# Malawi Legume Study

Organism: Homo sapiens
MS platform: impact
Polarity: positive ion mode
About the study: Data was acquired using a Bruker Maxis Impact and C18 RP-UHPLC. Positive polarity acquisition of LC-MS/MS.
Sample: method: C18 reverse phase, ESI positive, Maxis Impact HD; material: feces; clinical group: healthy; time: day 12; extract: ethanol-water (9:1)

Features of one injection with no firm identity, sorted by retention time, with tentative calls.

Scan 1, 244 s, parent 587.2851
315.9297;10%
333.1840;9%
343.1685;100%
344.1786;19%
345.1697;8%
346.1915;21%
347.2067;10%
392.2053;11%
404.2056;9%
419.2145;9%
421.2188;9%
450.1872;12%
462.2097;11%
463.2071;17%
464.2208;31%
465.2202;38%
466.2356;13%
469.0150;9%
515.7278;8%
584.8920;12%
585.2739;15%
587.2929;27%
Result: C33H39N4O6+; most likely C33H38N4O6 as [M+H]+. No structure assigned. Likely class: Tetrapyrroles and derivatives. This scan alone may not settle the call.
Possible structures for C33H38N4O6 [M+H]+ (probability): C=CC1=C(C)C(Cc2[nH]c(C=c3[nH]c(=CC4=NC(=O)C(C)C4=CC)c(C)c3CCC(=O)O)c(CCC(=O)O)c2C)NC1=O 38% | none of these 62%
Annotated peaks: 333.1840: C23H25O2+ | 343.1685: C24H23O2+ | 344.1786: C22H22N3O+ | 346.1915: C22H24N3O+ | 347.2067: C18H27N4O3+ | 392.2053: C21H30NO6+ | 404.2056: C22H30NO6+ | 421.2188: C30H29O2+ | 462.2097: C31H28NO3+ | 465.2202: C30H29N2O3+ | 587.2929: precursor

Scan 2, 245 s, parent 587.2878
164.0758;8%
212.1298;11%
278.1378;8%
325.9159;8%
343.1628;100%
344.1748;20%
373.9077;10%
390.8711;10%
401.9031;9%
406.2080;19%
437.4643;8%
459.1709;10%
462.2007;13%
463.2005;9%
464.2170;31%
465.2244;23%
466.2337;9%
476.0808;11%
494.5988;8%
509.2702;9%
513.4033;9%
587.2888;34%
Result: Ion formula probably C33H39N4O6+.
Possible structures for C33H38N4O6 [M+H]+ (probability): C=CC1=C(C)C(Cc2[nH]c(C=c3[nH]c(=CC4=NC(=O)C(C)C4=CC)c(C)c3CCC(=O)O)c(CCC(=O)O)c2C)NC1=O 7% | Phycourobilin, C=CC1=C(C)C(CC2=NC(=Cc3[nH]c(CC4NC(=O)C(C)=C4C=C)c(C)c3CCC(=O)O)C(CCC(=O)O)=C2C)NC1=O 3% | none of these 90%
Annotated peaks: 212.1298: C11H18NO3+ | 278.1378: C15H20NO4+ | 344.1748: C22H22N3O+ | 459.1709: C30H23N2O3+ | 462.2007: C26H28N3O5+ | 464.2170: C26H30N3O5+ | 465.2244: C28H33O6+ | 466.2337: C26H32N3O5+ | 587.2888: precursor

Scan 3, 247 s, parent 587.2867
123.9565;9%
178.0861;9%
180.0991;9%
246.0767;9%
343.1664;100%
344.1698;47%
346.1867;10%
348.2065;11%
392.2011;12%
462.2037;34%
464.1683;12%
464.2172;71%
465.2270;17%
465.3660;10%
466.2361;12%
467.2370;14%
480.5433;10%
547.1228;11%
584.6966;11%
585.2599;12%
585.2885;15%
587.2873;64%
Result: Ion formula probably C33H39N4O6+.
Possible structures for C33H38N4O6 [M+H]+ (probability): Phycourobilin, C=CC1=C(C)C(CC2=NC(=Cc3[nH]c(CC4NC(=O)C(C)=C4C=C)c(C)c3CCC(=O)O)C(CCC(=O)O)=C2C)NC1=O 33% | C=CC1=C(C)C(Cc2[nH]c(C=c3[nH]c(=CC4=NC(=O)C(C)C4=CC)c(C)c3CCC(=O)O)c(CCC(=O)O)c2C)NC1=O 13% | C=CC1=C(C)C(Cc2[nH]c(C=c3[nH]c(=CC4=NC(=O)C(C)C4CC)c(C)c3CCC(=O)O)c(C=CC(=O)O)c2C)NC1=O 4% | none of these 50%
Annotated peaks: 178.0861: C10H12NO2+ | 246.0767: C13H12NO4+ | 343.1664: C19H23N2O4+ | 348.2065: C22H26N3O+ | 392.2011: C28H26NO+ | 464.2172: C26H30N3O5+ | 467.2370: C30H31N2O3+ | 587.2873: precursor

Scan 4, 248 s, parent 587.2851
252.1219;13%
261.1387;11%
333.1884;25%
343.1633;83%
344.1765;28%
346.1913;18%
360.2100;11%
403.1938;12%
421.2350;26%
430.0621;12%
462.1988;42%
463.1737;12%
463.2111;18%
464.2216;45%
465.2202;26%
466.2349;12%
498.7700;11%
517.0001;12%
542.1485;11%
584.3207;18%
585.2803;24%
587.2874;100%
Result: C33H39N4O6+; most likely C33H38N4O6 as [M+H]+. No structure assigned. Likely class: Tetrapyrroles and derivatives. This scan alone may not settle the call.
Possible structures for C33H38N4O6 [M+H]+ (probability): C=CC1=C(C)C(Cc2[nH]c(C=c3[nH]c(=CC4=NC(=O)C(C)C4=CC)c(C)c3CCC(=O)O)c(CCC(=O)O)c2C)NC1=O 38% | none of these 62%
Annotated peaks: 261.1387: C18H17N2+ | 344.1765: C22H22N3O+ | 346.1913: C22H24N3O+ | 360.2100: C23H26N3O+ | 463.2111: C28H31O6+ | 465.2202: C30H29N2O3+

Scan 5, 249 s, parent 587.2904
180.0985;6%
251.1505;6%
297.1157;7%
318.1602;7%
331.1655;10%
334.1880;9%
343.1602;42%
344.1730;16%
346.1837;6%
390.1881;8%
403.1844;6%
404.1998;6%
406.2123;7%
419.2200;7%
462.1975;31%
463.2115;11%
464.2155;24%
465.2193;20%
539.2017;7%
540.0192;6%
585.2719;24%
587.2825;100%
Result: C33H39N4O6+; most likely C33H38N4O6 as [M+H]+. No structure assigned. Likely class: Tetrapyrroles and derivatives. This scan alone may not settle the call.
Possible structures for C33H38N4O6 [M+H]+ (probability): C=CC1=C(C)C(Cc2[nH]c(C=c3[nH]c(=CC4=NC(=O)C(C)C4=CC)c(C)c3CCC(=O)O)c(CCC(=O)O)c2C)NC1=O 38% | none of these 62%
Annotated peaks: 180.0985: C5H14N3O4+ | 318.1602: C20H20N3O+ | 331.1655: C18H23N2O4+ | 343.1602: C14H23N4O6+ | 390.1881: C28H24NO+ | 403.1844: C21H27N2O6+ | 406.2123: C24H28N3O3+ | 463.2115: C28H31O6+ | 464.2155: C26H30N3O5+ | 465.2193: C30H29N2O3+ | 587.2825: precursor

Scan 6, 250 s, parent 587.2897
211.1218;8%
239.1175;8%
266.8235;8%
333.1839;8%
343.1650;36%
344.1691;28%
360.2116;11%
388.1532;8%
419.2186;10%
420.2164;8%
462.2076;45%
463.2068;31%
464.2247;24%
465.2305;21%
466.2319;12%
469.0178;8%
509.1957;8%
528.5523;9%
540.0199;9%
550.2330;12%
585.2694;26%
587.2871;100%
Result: C33H39N4O6+; most likely C33H38N4O6 as [M+H]+. No structure assigned. Likely class: Tetrapyrroles and derivatives. This scan alone may not settle the call.
Possible structures for C33H38N4O6 [M+H]+ (probability): C=CC1=C(C)C(Cc2[nH]c(C=c3[nH]c(=CC4=NC(=O)C(C)C4=CC)c(C)c3CCC(=O)O)c(CCC(=O)O)c2C)NC1=O 38% | none of these 62%
Annotated peaks: 211.1218: C14H15N2+ | 239.1175: C15H15N2O+ | 333.1839: C23H25O2+ | 343.1650: C19H23N2O4+ | 360.2116: C16H30N3O6+ | 462.2076: C31H28NO3+ | 464.2247: C31H30NO3+ | 466.2319: C26H32N3O5+ | 587.2871: precursor

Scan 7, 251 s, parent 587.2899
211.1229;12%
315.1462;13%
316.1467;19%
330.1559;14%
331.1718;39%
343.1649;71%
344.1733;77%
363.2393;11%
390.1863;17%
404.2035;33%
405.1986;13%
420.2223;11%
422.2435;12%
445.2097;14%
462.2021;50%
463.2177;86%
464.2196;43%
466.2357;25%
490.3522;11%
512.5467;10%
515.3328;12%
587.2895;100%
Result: C33H39N4O6+; most likely C33H38N4O6 as [M+H]+. No structure assigned. Likely class: Tetrapyrroles and derivatives. This scan alone may not settle the call.
Possible structures for C33H38N4O6 [M+H]+ (probability): C=CC1=C(C)C(Cc2[nH]c(C=c3[nH]c(=CC4=NC(=O)C(C)C4=CC)c(C)c3CCC(=O)O)c(CCC(=O)O)c2C)NC1=O 42% | none of these 58%
Annotated peaks: 211.1229: C14H15N2+ | 315.1462: C16H19N4O3+ | 331.1718: C23H23O2+ | 343.1649: C19H23N2O4+ | 363.2393: C19H31N4O3+ | 390.1863: C28H24NO+ | 404.2035: C29H26NO+ | 405.1986: C28H25N2O+ | 422.2435: C25H32N3O3+ | 462.2021: C26H28N3O5+ | 587.2895: precursor

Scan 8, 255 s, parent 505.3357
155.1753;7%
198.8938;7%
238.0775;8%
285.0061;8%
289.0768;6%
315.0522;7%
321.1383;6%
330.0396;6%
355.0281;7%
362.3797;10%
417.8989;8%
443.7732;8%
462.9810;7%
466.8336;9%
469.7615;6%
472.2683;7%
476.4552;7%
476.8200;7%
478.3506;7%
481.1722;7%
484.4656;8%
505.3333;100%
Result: Ion formula probably C24H50NaO9+. This ion alone may not settle the call.

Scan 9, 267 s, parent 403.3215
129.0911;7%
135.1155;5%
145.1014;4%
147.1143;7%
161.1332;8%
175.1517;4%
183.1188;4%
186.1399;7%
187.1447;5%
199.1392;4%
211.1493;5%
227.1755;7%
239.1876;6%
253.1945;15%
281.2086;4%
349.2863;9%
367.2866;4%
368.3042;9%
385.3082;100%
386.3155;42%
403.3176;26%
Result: C26H43O3+; most likely C26H42O3 as [M+H]+. No structure assigned.
Annotated peaks: 129.0911: C7H13O2+ | 145.1014: C11H13+ | 161.1332: C12H17+ | 211.1493: C16H19+ | 349.2863: C26H37+ loss of 3 H2O | 385.3082: C26H41O2+ loss of H2O | 403.3176: precursor

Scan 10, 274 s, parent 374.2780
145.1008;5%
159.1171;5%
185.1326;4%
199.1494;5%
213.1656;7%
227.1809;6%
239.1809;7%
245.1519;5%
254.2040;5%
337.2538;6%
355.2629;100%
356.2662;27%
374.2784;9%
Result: Fragments with one fitting formula: 159.1171 C12H15+. Candidate ion formulas, none certain: C22H36N3O2+ (70% of fragment height). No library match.

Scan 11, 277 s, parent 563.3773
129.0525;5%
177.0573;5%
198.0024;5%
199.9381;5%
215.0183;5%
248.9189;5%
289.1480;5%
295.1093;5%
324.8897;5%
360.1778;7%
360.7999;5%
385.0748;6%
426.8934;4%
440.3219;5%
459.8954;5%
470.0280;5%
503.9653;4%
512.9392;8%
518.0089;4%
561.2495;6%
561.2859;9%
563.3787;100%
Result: Ion formula C27H56NaO10+; adduct and structure open. This ion alone may not settle the call.

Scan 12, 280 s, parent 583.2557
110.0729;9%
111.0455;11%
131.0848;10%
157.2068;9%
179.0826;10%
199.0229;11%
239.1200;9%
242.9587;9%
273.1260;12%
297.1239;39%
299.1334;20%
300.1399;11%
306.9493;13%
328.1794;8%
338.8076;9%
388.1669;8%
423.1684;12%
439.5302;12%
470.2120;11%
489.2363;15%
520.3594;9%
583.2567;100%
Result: Ion formula probably C33H35N4O6+.
Possible structures for C33H34N4O6 [M+H]+ (probability): C=Cc1c(C=C2NC(=O)C(CCC(=O)O)=C2C)[nH]c(C=c2[nH]c(=CC3=NC(=O)C(CCC(=O)O)=C3C)c(C)c2C=C)c1C 7% | C=CC1=C(C)C(=O)NC1=Cc1[nH]c(Cc2[nH]c3c(c2CCC(=O)O)C(C)C2=C(C=C)C(=O)NC2=C3)c(CCC(=O)O)c1C 3% | none of these 90%
Annotated peaks: 131.0848: C10H11+ | 179.0826: C9H11N2O2+ | 199.0229: C8H7O6+ | 297.1239: C17H17N2O3+ | 299.1334: C12H19N4O5+ | 300.1399: C21H18NO+ | 328.1794: C22H22N3+ | 489.2363: C29H33N2O5+ loss of C4H2N2O | 583.2567: precursor

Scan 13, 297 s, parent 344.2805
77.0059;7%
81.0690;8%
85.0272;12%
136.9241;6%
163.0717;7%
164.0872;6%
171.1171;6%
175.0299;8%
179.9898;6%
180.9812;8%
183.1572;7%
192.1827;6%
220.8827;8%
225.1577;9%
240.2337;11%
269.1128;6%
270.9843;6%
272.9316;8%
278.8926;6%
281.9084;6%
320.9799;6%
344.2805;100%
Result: Ion formula probably C19H38NO4+.

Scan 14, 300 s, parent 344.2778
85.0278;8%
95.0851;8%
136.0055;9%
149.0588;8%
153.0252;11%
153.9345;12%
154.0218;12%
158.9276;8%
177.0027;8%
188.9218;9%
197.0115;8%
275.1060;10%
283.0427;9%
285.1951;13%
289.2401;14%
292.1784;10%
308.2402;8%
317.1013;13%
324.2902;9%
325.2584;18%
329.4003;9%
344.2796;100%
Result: Ion formula C19H38NO4+; adduct and structure open. This scan alone may not settle the call.

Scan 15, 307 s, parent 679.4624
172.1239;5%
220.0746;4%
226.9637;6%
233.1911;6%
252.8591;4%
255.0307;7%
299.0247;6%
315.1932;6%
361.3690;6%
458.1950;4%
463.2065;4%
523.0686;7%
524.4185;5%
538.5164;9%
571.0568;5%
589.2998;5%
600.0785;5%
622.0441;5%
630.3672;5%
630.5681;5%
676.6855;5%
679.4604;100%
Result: Ion formula probably C33H68NaO12+. This ion alone may not settle the call.

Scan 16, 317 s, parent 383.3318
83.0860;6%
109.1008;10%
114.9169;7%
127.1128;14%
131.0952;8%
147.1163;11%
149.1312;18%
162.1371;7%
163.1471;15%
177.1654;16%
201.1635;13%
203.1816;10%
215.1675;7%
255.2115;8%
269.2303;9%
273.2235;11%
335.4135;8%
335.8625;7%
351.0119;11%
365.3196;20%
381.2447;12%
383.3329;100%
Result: Ion formula C27H43O+; adduct and structure open.

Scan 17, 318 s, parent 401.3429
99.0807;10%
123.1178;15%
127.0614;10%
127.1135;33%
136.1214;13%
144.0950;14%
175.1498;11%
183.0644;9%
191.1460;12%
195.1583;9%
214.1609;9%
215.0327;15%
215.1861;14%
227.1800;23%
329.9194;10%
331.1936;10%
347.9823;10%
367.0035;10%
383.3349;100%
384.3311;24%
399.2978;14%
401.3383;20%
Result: Ion formula C27H45O2+; adduct and structure open. This scan alone may not settle the call.

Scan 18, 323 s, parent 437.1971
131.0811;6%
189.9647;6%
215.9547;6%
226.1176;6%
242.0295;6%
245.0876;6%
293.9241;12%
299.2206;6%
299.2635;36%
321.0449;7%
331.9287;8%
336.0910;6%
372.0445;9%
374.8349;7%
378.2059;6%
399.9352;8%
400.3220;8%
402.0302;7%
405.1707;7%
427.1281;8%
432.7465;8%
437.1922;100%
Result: Ion formula probably C24H30NaO6+. This scan alone may not settle the call.

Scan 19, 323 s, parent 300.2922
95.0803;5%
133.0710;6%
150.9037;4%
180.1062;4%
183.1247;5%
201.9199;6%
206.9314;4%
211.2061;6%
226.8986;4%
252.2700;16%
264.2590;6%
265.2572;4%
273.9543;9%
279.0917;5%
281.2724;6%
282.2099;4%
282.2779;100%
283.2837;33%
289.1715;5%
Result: Ion formula probably C18H38NO2+.
Annotated peaks: 211.2061: C14H27O+ loss of C4H11NO | 252.2700: C17H34N+ loss of CH4O2 | 282.2779: C18H36NO+ loss of H2O

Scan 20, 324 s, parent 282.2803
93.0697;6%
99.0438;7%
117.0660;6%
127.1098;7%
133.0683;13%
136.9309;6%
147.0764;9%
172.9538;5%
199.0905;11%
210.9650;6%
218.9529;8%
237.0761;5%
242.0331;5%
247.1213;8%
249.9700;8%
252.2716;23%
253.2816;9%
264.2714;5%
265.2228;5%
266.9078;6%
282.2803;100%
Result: Ion formula C18H36NO+; adduct and structure open. This scan alone may not settle the call.

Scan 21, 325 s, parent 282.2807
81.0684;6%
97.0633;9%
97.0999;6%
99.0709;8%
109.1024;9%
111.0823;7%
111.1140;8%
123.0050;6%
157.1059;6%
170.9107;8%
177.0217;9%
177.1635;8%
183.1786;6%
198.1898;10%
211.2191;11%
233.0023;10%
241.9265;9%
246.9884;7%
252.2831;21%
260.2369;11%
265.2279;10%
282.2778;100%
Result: Ion formula probably C18H36NO+.

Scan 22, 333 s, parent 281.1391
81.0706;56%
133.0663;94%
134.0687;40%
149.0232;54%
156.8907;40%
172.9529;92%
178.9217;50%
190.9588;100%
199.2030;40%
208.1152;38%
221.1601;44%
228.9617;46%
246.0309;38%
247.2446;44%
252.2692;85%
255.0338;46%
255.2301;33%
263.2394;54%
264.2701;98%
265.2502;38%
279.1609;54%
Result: Ion formula C15H21O5+; adduct and structure open. This scan alone may not settle the call. Some main peaks are unassigned, so the spectrum may be mixed.
